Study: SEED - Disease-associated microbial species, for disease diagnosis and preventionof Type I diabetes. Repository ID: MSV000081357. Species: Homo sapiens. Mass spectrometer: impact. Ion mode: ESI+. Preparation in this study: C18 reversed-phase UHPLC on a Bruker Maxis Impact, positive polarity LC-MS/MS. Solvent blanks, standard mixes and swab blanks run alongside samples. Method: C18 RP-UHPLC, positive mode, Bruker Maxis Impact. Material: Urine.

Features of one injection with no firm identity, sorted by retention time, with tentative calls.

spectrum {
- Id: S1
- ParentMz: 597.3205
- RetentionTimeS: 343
125.0952;4
171.1010;2
183.0981;2 C8H16NaO3+
189.1103;3 C9H17O4+
211.0916;6
227.1261;5
351.2126;1 C18H32NaO5+
387.2351;4
388.2385;1
409.2169;20 C20H34NaO7+
410.2189;5
411.2276;1 C18H35O10+
437.2106;9 C21H34NaO8+
438.2174;2
472.2427;1
594.3250;3
595.3384;25
597.3207;100 C29H50NaO11+ (precursor)
}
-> The ion is C29H50NaO11+. (p = 0.98)

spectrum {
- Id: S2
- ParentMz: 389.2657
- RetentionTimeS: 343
105.0682;12 C8H9+
119.0845;13 C9H11+
133.0997;16 C10H13+
145.0991;41
147.1154;82 C11H15+
159.1163;21 C12H15+
161.1312;21 C12H17+
165.1265;13 C11H17O+
197.1318;16 C15H17+
199.1463;25 C15H19+
211.1453;13
213.1599;29
307.2391;25 C23H31+
325.2501;100 C23H33O+
326.2523;26
335.2335;23 C24H31O+
353.2438;34 C24H33O2+
371.2555;21 C24H35O3+
}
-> Tentatively 3,12-Diketocholanic acid, CC(CCC(=O)O)C1CCC2C3CCC4CC(=O)CCC4(C)C3CC(=O)C12C (C24H36O4, [M+H]+). (p = 0.69).
Chance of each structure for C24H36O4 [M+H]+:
  69% 3,12-Diketocholanic acid, CC(CCC(=O)O)C1CCC2C3CCC4CC(=O)CCC4(C)C3CC(=O)C12C
  3% 7,12-Dioxo-5beta-cholan-24-oic acid, CC(CCC(=O)O)C1CCC2C3C(=O)CC4CCCCC4(C)C3CC(=O)C12C
  28% none of these

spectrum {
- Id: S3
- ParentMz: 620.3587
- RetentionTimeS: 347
125.0947;24 C8H13O+
171.0997;18 C9H15O3+
189.1102;38 C9H17O4+
211.0921;18
227.1257;100 C12H19O4+
228.1292;13
397.2192;62 C21H33O7+
398.2227;12
415.2295;72 C21H35O8+
416.2336;17
437.2111;54
475.9888;13
477.9853;27
540.0021;70
558.0132;26
567.3126;15 C30H47O10+
585.3226;21 C30H49O11+
617.3578;16
}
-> Best ion formula, uncertain: C30H54NO12+.
